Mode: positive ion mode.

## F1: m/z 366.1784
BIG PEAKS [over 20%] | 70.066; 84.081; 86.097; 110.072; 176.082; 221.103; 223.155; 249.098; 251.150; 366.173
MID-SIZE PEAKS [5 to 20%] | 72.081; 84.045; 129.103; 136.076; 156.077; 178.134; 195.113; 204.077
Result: Low-mass fragments fit 156.077 C6H10N3O2+, 136.076 C8H10NO+, 129.103 C6H13N2O+, 110.072 C5H8N3+, 86.097 C5H12N+, 84.081 C5H10N+, 84.045 C4H6NO+, 72.081 C4H10N+, 70.066 C4H8N+. Commonly read as 110.072 (histidine immonium), 86.097 (leucine or isoleucine immonium), 84.081 (lysine or pipecolate immonium), though other structures fit. Formula candidates: C16H24N5O5+ (score 0.25, explains 100%). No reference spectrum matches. Elutes at 5.8 min.

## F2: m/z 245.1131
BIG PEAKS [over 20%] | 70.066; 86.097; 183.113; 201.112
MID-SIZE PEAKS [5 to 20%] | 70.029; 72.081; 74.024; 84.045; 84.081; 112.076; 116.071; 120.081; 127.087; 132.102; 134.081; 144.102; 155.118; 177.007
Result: C10H17N2O5+; most likely C10H16N2O5 as [M+H]+. No structure assigned. Class: Carboxylic acids and derivatives. Estimated probability 0.84. Elutes at 6.4 min.
Fragment ions: 70.029 = C3H4NO+ | 70.066 = C4H8N+ | 72.081 = C4H10N+ | 74.024 = C2H4NO2+ | 84.045 = C4H6NO+ | 84.081 = C5H10N+ | 86.097 = C5H12N+ | 112.076 = C6H10NO+ | 116.071 = C5H10NO2+ | 120.081 = C8H10N+ | 127.087 = C6H11N2O+ | 132.102 = C6H14NO2+ | 134.081 = C5H12NO3+ | 144.102 = C7H14NO2+ | 155.118 = C8H15N2O+ | 183.113 = C9H15N2O2+

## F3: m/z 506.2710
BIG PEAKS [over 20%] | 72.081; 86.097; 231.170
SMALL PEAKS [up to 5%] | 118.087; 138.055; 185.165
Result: Best ion formula, uncertain: C22H40N3O10+. Estimated probability 0.88. Elutes at 5.3 min.
Fragment ions: 72.081 = C4H10N+ | 86.097 = C5H12N+ | 138.055 = C7H8NO2+ | 185.165 = C10H21N2O+ | 231.170 = C11H23N2O3+

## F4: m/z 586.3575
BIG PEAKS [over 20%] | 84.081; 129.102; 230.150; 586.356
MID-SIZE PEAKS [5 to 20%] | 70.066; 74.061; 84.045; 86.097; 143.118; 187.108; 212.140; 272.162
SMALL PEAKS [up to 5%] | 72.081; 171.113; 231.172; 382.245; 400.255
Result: Low-mass fragments fit 143.118 C7H15N2O+, 129.102 C6H13N2O+, 86.097 C5H12N+, 84.081 C5H10N+, 70.066 C4H8N+. Commonly read as 84.081 (lysine or pipecolate immonium), 70.066 (proline immonium), though other structures fit. Formula: undetermined. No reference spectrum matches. Elutes at 6.7 min.

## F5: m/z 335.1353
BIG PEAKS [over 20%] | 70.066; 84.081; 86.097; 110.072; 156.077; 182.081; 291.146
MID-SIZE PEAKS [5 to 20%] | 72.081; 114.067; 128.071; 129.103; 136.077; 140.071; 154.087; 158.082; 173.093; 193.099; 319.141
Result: The ion is C15H19N4O5+. A better scan would help confirm this. Estimated probability 0.97. Elutes at 5.6 min.
Fragment ions: 70.066 = C4H8N+ | 72.081 = C4H10N+ | 84.081 = C5H10N+ | 86.097 = C5H12N+ | 110.072 = C5H8N3+ | 114.067 = C4H8N3O+ | 128.071 = C6H10NO2+ | 129.103 = C6H13N2O+ | 136.077 = C8H10NO+ | 140.071 = C7H10NO2+ | 154.087 = C8H12NO2+ | 156.077 = C6H10N3O2+ | 173.093 = C7H13N2O3+ | 182.081 = C9H12NO3+ | 291.146 = C14H19N4O3+

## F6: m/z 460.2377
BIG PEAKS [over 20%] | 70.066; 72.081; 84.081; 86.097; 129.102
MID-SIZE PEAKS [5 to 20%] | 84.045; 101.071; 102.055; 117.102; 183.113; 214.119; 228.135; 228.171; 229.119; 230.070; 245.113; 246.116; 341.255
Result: Best ion formula, uncertain: C19H34N5O8+. A better scan would help confirm this. Estimated probability 0.63. Elutes at 6.6 min.
Fragment ions: 70.066 = C4H8N+ | 72.081 = C4H10N+ | 84.045 = C4H6NO+ | 84.081 = C5H10N+ | 86.097 = C5H12N+ | 101.071 = C4H9N2O+ | 102.055 = C4H8NO2+ | 117.102 = C5H13N2O+ | 129.102 = C6H13N2O+ | 183.113 = C9H15N2O2+ | 214.119 = C9H16N3O3+ | 228.135 = C10H18N3O3+ | 228.171 = C11H22N3O2+ | 229.119 = C10H17N2O4+ | 230.070 = C12H10N2O3+• | 245.113 = C10H17N2O5+ | 246.116 = C17H14N2+• | 341.255 = C17H33N4O3+

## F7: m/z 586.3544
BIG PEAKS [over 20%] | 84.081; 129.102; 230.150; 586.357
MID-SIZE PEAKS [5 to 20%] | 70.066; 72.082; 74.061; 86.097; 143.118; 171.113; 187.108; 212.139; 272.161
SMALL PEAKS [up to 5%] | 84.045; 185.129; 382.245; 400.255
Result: Low-mass fragments fit 171.113 C8H15N2O2+, 143.118 C7H15N2O+, 129.102 C6H13N2O+, 86.097 C5H12N+, 84.081 C5H10N+, 74.061 C3H8NO+. Commonly read as 84.081 (lysine or pipecolate immonium), though other structures fit. Formula: undetermined. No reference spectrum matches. Elutes at 6.7 min.

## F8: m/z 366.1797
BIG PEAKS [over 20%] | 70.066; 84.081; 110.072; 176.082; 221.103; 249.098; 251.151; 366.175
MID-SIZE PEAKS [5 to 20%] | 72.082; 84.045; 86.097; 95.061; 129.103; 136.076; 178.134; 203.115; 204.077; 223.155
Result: Low-mass fragments fit 136.076 C8H10NO+, 129.103 C6H13N2O+, 110.072 C5H8N3+, 95.061 C5H7N2+, 86.097 C5H12N+, 84.081 C5H10N+, 84.045 C4H6NO+, 72.082 C4H10N+, 70.066 C4H8N+. Commonly read as 110.072 (histidine immonium), 84.081 (lysine or pipecolate immonium), 70.066 (proline immonium), though other structures fit. Formula: undetermined. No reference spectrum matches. Elutes at 6.0 min.

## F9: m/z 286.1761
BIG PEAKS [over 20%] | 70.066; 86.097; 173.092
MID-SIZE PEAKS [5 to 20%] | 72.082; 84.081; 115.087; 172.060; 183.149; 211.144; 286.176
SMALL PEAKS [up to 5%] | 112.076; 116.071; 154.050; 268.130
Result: Tentatively Ile-Pro-Gly, CCC(C)C(N)C(=O)N1CCCC1C(=O)NCC(=O)O or a related isomer (C13H23N3O4, [M+H]+). Class: Carboxylic acids and derivatives. Estimated probability 0.50. Elutes at 5.9 min.
Fragment ions: 70.066 = C4H8N+ | 72.082 = C4H10N+ | 84.081 = C5H10N+ | 86.097 = C5H12N+ | 115.087 = C5H11N2O+ | 154.050 = C7H8NO3+ | 172.060 = C7H10NO4+ | 173.092 = C7H13N2O3+ | 183.149 = C10H19N2O+ | 211.144 = C11H19N2O2+ | 286.176 = C13H24N3O4+ precursor
Structure candidates for C13H23N3O4 [M+H]+, most likely first: Leu-Pro-Gly, CC(C)CC(N)C(=O)N1CCCC1C(=O)NCC(=O)O: 0.30 | Ile-Pro-Gly, CCC(C)C(N)C(=O)N1CCCC1C(=O)NCC(=O)O: 0.10 | something else: 0.60

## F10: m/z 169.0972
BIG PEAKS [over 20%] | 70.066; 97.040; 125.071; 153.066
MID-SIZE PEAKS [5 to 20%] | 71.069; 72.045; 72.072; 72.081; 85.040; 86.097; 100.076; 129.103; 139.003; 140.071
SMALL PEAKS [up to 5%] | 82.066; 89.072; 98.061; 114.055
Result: C8H13N2O2+; most likely C8H12N2O2 as [M+H]+. No structure assigned. Estimated probability 0.77. Elutes at 5.2 min.
Fragment ions: 70.066 = C4H8N+ | 72.045 = C3H6NO+ | 72.081 = C4H10N+ | 82.066 = C5H8N+ | 85.040 = C3H5N2O+ | 86.097 = C5H12N+ | 89.072 = C3H9N2O+ | 97.040 = C4H5N2O+ | 98.061 = C5H8NO+ | 100.076 = C5H10NO+ | 125.071 = C6H9N2O+ | 140.071 = C7H10NO2+ | 153.066 = C7H9N2O2+

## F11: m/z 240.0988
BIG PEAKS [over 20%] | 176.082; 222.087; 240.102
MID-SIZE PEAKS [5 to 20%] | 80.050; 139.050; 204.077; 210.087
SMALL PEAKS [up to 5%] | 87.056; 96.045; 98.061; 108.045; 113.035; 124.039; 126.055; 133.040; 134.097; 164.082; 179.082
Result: Low-mass fragments fit 139.050 C6H7N2O2+, 134.097 C9H12N+, 126.055 C6H8NO2+, 124.039 C6H6NO2+, 113.035 C4H5N2O2+, 108.045 C6H6NO+, 98.061 C5H8NO+, 96.045 C5H6NO+, 87.056 C3H7N2O+, 80.050 C5H6N+. Formula: undetermined. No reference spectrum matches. Elutes at 5.8 min.

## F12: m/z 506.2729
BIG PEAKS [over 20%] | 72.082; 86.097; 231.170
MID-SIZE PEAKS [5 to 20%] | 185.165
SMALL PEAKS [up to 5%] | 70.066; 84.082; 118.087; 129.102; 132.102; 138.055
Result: Best ion formula, uncertain: C22H40N3O10+. Estimated probability 0.88. Elutes at 5.3 min.
Fragment ions: 70.066 = C4H8N+ | 72.082 = C4H10N+ | 86.097 = C5H12N+ | 118.087 = C5H12NO2+ | 132.102 = C6H14NO2+ | 138.055 = C7H8NO2+ | 185.165 = C10H21N2O+ | 231.170 = C11H23N2O3+

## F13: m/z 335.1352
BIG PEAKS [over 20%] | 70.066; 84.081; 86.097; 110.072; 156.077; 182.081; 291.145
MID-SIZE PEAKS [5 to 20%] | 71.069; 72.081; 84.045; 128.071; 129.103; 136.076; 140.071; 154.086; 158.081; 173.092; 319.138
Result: The ion is C15H19N4O5+. Class: Carboxylic acids and derivatives. A better scan would help confirm this. Estimated probability 0.92. Elutes at 5.7 min.
Fragment ions: 70.066 = C4H8N+ | 72.081 = C4H10N+ | 84.045 = C4H6NO+ | 84.081 = C5H10N+ | 86.097 = C5H12N+ | 110.072 = C5H8N3+ | 128.071 = C6H10NO2+ | 129.103 = C6H13N2O+ | 136.076 = C8H10NO+ | 140.071 = C7H10NO2+ | 154.086 = C8H12NO2+ | 156.077 = C6H10N3O2+ | 158.081 = C7H12NO3+ | 173.092 = C7H13N2O3+ | 182.081 = C9H12NO3+ | 291.145 = C14H19N4O3+

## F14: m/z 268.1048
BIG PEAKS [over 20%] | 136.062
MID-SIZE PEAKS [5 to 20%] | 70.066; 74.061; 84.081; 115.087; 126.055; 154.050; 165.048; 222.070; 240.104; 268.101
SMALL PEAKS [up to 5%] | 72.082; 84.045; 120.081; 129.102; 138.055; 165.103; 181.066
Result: Best ion formula, uncertain: C10H14N5O4+. A better scan would help confirm this. Estimated probability 0.75. Elutes at 6.1 min.
Fragment ions: 70.066 = C4H8N+ | 72.082 = C4H10N+ | 74.061 = C3H8NO+ | 84.081 = C5H10N+ | 115.087 = C5H11N2O+ | 120.081 = C8H10N+ | 126.055 = C6H8NO2+ | 136.062 = C5H6N5+ | 138.055 = C7H8NO2+ | 154.050 = C7H8NO3+
Structure candidates for C10H13N5O4 [M+H]+, most likely first: Adenosine, Nc1ncnc2c1ncn2C1OC(CO)C(O)C1O: 0.19 | something else: 0.81

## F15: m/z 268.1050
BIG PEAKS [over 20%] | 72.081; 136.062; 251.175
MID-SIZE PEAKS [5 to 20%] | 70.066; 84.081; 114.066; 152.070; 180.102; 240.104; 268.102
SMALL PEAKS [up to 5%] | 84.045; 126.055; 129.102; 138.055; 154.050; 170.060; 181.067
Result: Low-mass fragments fit 136.062 C5H6N5+, 114.066 C4H8N3O+, 84.081 C5H10N+, 72.081 C4H10N+, 70.066 C4H8N+. Commonly read as 136.062 (protonated adenine), though other structures fit. Formula: undetermined. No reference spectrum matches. Elutes at 5.7 min.

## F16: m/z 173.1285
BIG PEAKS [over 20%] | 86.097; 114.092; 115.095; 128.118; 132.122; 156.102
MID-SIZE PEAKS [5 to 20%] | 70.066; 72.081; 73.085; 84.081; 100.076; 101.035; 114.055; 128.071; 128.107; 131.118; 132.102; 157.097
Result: C8H17N2O2+; most likely C8H16N2O2 as [M+H]+. No structure assigned. Estimated probability 0.90. Elutes at 5.4 min.
Fragment ions: 70.066 = C4H8N+ | 72.081 = C4H10N+ | 84.081 = C5H10N+ | 86.097 = C5H12N+ | 100.076 = C5H10NO+ | 101.035 = C3H5N2O2+ | 114.055 = C5H8NO2+ | 114.092 = C6H12NO+ | 128.071 = C6H10NO2+ | 128.107 = C7H14NO+ | 131.118 = C6H15N2O+ | 132.102 = C6H14NO2+ | 156.102 = C8H14NO2+ | 157.097 = C7H13N2O2+
Structure candidates for C8H16N2O2 [M+H]+, most likely first: N-(4-acetamidobutyl)acetamide, CC(=O)NCCCCNC(C)=O: 0.10 | CC(=O)C(=O)NCCCCCN (in silico): 0.07 | N-(4-aminobutyl)-3-oxobutanamide, CC(=O)CC(=O)NCCCCN: 0.06 | something else: 0.77

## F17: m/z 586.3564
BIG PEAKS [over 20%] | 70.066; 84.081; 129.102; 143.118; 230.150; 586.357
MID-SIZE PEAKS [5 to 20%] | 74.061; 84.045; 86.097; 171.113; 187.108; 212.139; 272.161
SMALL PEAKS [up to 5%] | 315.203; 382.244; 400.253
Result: Low-mass fragments fit 171.113 C8H15N2O2+, 143.118 C7H15N2O+, 129.102 C6H13N2O+, 86.097 C5H12N+, 84.081 C5H10N+, 84.045 C4H6NO+, 74.061 C3H8NO+, 70.066 C4H8N+. Commonly read as 84.081 (lysine or pipecolate immonium), 70.066 (proline immonium), though other structures fit. Formula: undetermined. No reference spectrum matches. Elutes at 6.8 min.

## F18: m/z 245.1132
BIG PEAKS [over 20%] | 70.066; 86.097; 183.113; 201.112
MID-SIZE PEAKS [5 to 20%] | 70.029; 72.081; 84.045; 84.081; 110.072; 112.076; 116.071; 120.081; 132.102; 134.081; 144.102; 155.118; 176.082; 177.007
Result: C10H17N2O5+; most likely C10H16N2O5 as [M+H]+. No structure assigned. Class: Carboxylic acids and derivatives. Estimated probability 0.84. Elutes at 6.5 min.
Fragment ions: 70.029 = C3H4NO+ | 70.066 = C4H8N+ | 72.081 = C4H10N+ | 84.045 = C4H6NO+ | 84.081 = C5H10N+ | 86.097 = C5H12N+ | 112.076 = C6H10NO+ | 116.071 = C5H10NO2+ | 120.081 = C8H10N+ | 132.102 = C6H14NO2+ | 134.081 = C5H12NO3+ | 144.102 = C7H14NO2+ | 155.118 = C8H15N2O+ | 183.113 = C9H15N2O2+

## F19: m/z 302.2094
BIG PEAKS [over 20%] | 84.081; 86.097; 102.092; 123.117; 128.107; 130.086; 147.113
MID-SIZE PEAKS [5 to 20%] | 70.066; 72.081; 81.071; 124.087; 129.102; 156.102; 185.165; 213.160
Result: Low-mass fragments fit 156.102 C8H14NO2+, 147.113 C6H15N2O2+, 130.086 C6H12NO2+, 129.102 C6H13N2O+, 128.107 C7H14NO+, 124.087 C6H10N3+, 123.117 C9H15+, 102.092 C5H12NO+, 86.097 C5H12N+, 84.081 C5H10N+, 81.071 C6H9+, 72.081 C4H10N+, 70.066 C4H8N+. Commonly read as 86.097 (leucine or isoleucine immonium), 84.081 (lysine or pipecolate immonium), though other structures fit. Formula: undetermined. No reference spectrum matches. Elutes at 5.8 min.

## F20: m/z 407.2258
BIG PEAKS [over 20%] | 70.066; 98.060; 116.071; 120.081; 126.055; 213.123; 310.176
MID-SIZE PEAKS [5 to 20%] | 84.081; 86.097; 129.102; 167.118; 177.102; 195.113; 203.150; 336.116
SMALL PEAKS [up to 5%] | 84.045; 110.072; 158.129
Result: Low-mass fragments fit 167.118 C9H15N2O+, 129.102 C6H13N2O+, 126.055 C6H8NO2+, 120.081 C8H10N+, 116.071 C5H10NO2+, 98.060 C5H8NO+, 86.097 C5H12N+, 84.081 C5H10N+, 70.066 C4H8N+. Commonly read as 120.081 (phenylalanine immonium), 84.081 (lysine or pipecolate immonium), 70.066 (proline immonium), though other structures fit. Formula: undetermined. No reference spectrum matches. Elutes at 5.7 min.

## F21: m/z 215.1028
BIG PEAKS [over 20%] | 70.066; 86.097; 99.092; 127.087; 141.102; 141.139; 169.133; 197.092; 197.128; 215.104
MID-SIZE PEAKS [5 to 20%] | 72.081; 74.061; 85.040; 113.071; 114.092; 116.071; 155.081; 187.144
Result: C9H15N2O4+; most likely C9H14N2O4 as [M+H]+. No structure assigned. Class: Carboxylic acids and derivatives. Estimated probability 0.97. Elutes at 6.9 min.
Fragment ions: 70.066 = C4H8N+ | 72.081 = C4H10N+ | 74.061 = C3H8NO+ | 85.040 = C3H5N2O+ | 86.097 = C5H12N+ | 99.092 = C5H11N2+ | 113.071 = C5H9N2O+ | 114.092 = C6H12NO+ | 116.071 = C5H10NO2+ | 127.087 = C6H11N2O+ | 141.102 = C7H13N2O+ | 155.081 = C7H11N2O2+ | 197.092 = C9H13N2O3+ | 215.104 = C9H15N2O4+ precursor

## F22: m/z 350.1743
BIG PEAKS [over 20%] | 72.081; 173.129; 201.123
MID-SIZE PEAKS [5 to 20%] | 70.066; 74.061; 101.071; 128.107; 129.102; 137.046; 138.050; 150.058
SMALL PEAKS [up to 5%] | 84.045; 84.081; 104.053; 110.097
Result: Tentatively Thr-Val-Met, CSCCC(NC(=O)C(NC(=O)C(N)C(C)O)C(C)C)C(=O)O or a related isomer (C14H27N3O5S, [M+H]+). Class: Carboxylic acids and derivatives. Estimated probability 0.53. Elutes at 6.4 min.
Fragment ions: 70.066 = C4H8N+ | 72.081 = C4H10N+ | 74.061 = C3H8NO+ | 84.045 = C4H6NO+ | 101.071 = C4H9N2O+ | 128.107 = C7H14NO+ | 129.102 = C6H13N2O+ | 150.058 = C5H12NO2S+ | 173.129 = C8H17N2O2+ | 201.123 = C9H17N2O3+
Structure candidates for C14H27N3O5S [M+H]+, most likely first: Thr-Val-Met, CSCCC(NC(=O)C(NC(=O)C(N)C(C)O)C(C)C)C(=O)O: 0.53 | something else: 0.47

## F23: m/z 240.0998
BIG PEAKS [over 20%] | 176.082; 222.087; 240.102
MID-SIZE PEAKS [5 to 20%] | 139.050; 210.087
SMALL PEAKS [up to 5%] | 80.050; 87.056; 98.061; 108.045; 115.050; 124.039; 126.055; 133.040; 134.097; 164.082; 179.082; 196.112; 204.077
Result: Low-mass fragments fit 139.050 C6H7N2O2+, 134.097 C9H12N+, 126.055 C6H8NO2+, 124.039 C6H6NO2+, 115.050 C4H7N2O2+, 108.045 C6H6NO+, 98.061 C5H8NO+, 87.056 C3H7N2O+, 80.050 C5H6N+. Formula: undetermined. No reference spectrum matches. Elutes at 5.9 min.

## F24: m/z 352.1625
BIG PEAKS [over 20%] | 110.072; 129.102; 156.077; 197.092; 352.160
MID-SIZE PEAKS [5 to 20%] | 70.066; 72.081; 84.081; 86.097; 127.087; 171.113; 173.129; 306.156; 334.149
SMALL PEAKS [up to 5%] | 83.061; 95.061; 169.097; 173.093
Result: Best ion formula, uncertain: C15H22N5O5+. Estimated probability 0.66. Elutes at 6.3 min.
Fragment ions: 70.066 = C4H8N+ | 72.081 = C4H10N+ | 84.081 = C5H10N+ | 86.097 = C5H12N+ | 110.072 = C5H8N3+ | 127.087 = C6H11N2O+ | 129.102 = C6H13N2O+ | 156.077 = C6H10N3O2+ | 171.113 = C8H15N2O2+ | 173.093 = C7H13N2O3+ | 173.129 = C8H17N2O2+ | 197.092 = C9H13N2O3+ | 306.156 = C14H20N5O3+ | 352.160 = C15H22N5O5+ precursor

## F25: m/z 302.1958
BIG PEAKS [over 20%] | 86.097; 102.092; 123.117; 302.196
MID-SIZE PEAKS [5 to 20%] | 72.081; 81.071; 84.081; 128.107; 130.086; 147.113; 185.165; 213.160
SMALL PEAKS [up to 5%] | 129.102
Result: Best ion formula, uncertain: C15H28NO5+. Estimated probability 0.74. Elutes at 5.8 min.
Fragment ions: 72.081 = C4H10N+ | 81.071 = C6H9+ | 84.081 = C5H10N+ | 86.097 = C5H12N+ | 102.092 = C5H12NO+ | 123.117 = C9H15+ | 128.107 = C7H14NO+ | 130.086 = C6H12NO2+ | 302.196 = C15H28NO5+ precursor
Structure candidates for C15H27NO5 [M+H]+, most likely first: CC1(C)CC(OC(=O)CCC(=O)O)CC(C)(C)N1CCO: 0.18 | CCON1C(C)(C)CC(OC(=O)CCC(=O)O)CC1(C)C: 0.05 | something else: 0.77

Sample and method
MS platform: Q Exactive
Medium: SY
Extract: methanol
Run type: medium control
Title: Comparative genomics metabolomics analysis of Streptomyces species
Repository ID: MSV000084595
